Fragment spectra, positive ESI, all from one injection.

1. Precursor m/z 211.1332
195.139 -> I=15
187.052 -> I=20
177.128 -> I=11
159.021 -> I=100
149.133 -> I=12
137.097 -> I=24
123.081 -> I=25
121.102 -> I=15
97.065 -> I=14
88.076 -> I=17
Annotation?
Ion formula probably C12H19O3+. Much of the strong signal is not assigned to this ion. Eluted at 4.7 min.

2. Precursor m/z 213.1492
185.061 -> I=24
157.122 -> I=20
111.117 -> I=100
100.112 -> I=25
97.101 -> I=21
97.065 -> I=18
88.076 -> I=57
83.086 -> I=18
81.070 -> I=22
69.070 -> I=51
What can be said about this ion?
Ion formula probably C12H21O3+. Eluted at 6.6 min.
Peaks:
157.122 C9H17O2+ (loss of C3H4O)
111.117 C8H15+ (loss of C4H6O3)
97.101 C7H13+ (loss of C5H8O3)
97.065 C6H9O+ (loss of C6H12O2)
83.086 C6H11+ (loss of C6H10O3)
81.070 C6H9+ (loss of C6H12O3)
69.070 C5H9+ (loss of C7H12O3)

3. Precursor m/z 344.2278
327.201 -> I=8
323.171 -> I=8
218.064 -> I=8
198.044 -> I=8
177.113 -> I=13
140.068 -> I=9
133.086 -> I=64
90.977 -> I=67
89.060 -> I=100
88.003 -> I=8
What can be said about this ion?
Fragments with one fitting formula: 133.086 C6H13O3+, 89.060 C4H9O2+. Eluted at 6.8 min.

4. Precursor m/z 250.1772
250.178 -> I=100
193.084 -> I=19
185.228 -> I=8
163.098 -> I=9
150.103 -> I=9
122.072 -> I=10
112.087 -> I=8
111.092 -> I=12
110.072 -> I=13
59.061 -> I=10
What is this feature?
Ion formula probably C13H25NNaO2+. This ion alone may not settle the call. Eluted at 7.9 min.

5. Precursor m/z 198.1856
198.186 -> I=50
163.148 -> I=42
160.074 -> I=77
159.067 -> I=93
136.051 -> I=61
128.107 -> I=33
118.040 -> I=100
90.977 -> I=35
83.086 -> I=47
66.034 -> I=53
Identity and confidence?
Ion formula C12H24NO+; adduct and structure open. A better scan would help confirm this. Eluted at 7.9 min.

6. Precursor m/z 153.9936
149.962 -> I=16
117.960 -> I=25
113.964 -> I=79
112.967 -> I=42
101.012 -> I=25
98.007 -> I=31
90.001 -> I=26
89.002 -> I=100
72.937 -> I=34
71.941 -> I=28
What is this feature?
Likely inorganic or metal-containing ion. Eluted at 8.7 min.

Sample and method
Mass spectrometer: Q Exactive
Study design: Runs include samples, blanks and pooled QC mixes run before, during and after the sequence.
Data set: Laboratory UC Berkeley Metabolomics
